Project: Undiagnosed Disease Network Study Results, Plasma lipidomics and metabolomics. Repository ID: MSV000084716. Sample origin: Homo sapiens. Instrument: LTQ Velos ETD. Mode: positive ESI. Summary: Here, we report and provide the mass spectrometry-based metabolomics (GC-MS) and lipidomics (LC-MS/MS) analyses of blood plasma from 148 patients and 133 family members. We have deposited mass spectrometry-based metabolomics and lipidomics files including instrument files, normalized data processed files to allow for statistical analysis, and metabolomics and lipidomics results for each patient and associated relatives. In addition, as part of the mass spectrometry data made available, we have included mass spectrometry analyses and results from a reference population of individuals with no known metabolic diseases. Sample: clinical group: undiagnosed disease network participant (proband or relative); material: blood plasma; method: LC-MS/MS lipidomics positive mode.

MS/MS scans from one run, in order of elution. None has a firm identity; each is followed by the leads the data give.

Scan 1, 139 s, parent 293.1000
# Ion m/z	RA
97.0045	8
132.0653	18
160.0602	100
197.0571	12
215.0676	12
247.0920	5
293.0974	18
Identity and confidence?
By mass alone: 160.0602 C6H10NO4+, 132.0653 C5H10NO3+.

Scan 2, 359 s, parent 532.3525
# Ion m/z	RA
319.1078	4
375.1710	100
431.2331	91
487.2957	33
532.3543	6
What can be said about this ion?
Formula candidates: C31H51NO4P+ (100% of fragment height). Top candidate: [M+H]+ of C31H50NO4P. Assuming C31H51NO4P+: fragments: 487.2957 C29H44O4P+, 431.2331 C25H36O4P+, 375.1710 C21H28O4P+, 319.1078 C17H20O4P+. Neutral losses: C2H7N to 487.2957.

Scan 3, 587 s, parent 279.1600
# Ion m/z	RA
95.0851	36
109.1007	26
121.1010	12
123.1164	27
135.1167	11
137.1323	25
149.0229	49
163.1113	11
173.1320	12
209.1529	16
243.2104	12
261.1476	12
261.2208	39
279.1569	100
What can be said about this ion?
By mass alone: 173.1320 C13H17+, 163.1113 C11H15O+, 137.1323 C10H17+, 135.1167 C10H15+, 123.1164 C9H15+, 121.1010 C9H13+, 109.1007 C8H13+, 95.0851 C7H11+.

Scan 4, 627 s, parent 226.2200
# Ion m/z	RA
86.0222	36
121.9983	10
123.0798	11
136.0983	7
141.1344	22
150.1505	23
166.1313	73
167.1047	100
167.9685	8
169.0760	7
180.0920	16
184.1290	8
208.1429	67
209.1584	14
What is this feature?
Unknown.

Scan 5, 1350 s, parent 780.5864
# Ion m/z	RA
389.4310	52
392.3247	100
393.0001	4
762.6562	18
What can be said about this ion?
Tentative composition C45H83NO7P+.

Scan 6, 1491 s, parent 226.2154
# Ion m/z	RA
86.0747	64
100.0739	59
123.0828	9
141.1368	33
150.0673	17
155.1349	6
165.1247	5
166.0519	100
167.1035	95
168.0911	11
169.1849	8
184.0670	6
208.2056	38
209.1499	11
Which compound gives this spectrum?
Tentative composition C14H28NO+. Some main peaks are unassigned, so the spectrum may be mixed.

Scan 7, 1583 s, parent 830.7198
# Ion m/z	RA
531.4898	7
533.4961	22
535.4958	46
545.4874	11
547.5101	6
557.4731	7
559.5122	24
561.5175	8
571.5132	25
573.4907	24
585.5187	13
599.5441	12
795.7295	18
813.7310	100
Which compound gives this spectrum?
Tentative composition C52H96NO6+.

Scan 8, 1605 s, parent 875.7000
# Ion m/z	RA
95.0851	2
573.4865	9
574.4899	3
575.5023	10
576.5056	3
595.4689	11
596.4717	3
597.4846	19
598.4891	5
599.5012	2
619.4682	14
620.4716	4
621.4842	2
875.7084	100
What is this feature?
By mass alone: 95.0851 C7H11+.

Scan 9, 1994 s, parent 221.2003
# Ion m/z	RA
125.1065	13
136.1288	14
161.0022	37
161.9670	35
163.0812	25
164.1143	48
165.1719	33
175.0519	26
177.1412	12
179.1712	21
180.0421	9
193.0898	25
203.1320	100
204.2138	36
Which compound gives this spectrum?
By mass alone: 125.1065 C7H13N2+.
